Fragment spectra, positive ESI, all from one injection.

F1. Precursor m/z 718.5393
577.5168 / 100 C37H69O4+
184.0732 / 17 C5H15NO4P+
Interpretation: Tentative composition C39H77NO8P+. Confidence 0.80. tR 6.9 min.

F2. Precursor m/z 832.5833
832.5816 / 100 precursor
811.6025 / 2
810.5918 / 4
774.5942 / 2
773.5062 / 17 C43H75NaO8P+
649.5140 / 15
627.5337 / 1
184.0726 / 3
146.9818 / 1
Interpretation: Ion C46H84NNaO8P+, likely [M+Na]+ of C46H84NO8P; structure open. Confidence 0.79. tR 7.0 min.

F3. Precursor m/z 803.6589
803.6598 / 100 precursor
798.5904 / 1
796.5974 / 1
787.6294 / 1
787.6035 / 1
786.5999 / 23
785.6528 / 1 C45H90N2O6P+
745.6035 / 4
745.5587 / 1
662.5714 / 1
625.5137 / 1
604.5330 / 1
465.3408 / 1
184.0729 / 29 C5H15NO4P+
Interpretation: Ion C45H92N2O7P+, likely [M+H]+ of C45H91N2O7P; structure open. Confidence 0.75. tR 7.0 min.

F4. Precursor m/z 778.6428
760.5545 / 2
720.5867 / 100 C40H83NO7P+
637.5466 / 16
510.2872 / 4
467.3347 / 1
394.3005 / 6
393.2939 / 9
392.2909 / 6
390.2787 / 2
389.3065 / 4
387.2802 / 17
386.2770 / 21 C16H41N3O5P+
385.2722 / 11
184.0729 / 18
Interpretation: A weak lead: SM 37:1;O3, C42H85N2O7P, [M+NH4]+. This scan alone may not settle the call. Confidence 0.68. tR 7.2 min.

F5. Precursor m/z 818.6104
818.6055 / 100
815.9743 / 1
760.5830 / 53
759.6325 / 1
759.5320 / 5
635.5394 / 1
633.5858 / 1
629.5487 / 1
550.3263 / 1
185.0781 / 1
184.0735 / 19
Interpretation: Tentative composition C48H85NO7P+. This scan alone may not settle the call. tR 7.2 min.

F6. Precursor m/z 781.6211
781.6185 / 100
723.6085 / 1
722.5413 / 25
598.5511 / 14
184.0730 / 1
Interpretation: The ion is C43H87N2NaO6P+. tR 7.2 min.

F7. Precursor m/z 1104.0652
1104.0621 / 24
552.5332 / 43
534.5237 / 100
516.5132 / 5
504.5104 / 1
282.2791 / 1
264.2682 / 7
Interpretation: Tentative composition C70H139N2O6+. Some main peaks are unassigned, so the spectrum may be mixed. tR 7.3 min.

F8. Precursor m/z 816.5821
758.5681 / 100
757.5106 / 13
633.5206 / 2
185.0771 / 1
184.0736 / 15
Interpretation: Tentative composition C46H84NNaO7P+. This scan alone may not settle the call. tR 7.3 min.

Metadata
Organism: Homo sapiens
Study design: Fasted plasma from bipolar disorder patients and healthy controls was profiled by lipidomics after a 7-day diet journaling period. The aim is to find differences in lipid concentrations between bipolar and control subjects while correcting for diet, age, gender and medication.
Clinical group: healthy control
Material: fasted plasma
Method: positive mode QTOF
Study: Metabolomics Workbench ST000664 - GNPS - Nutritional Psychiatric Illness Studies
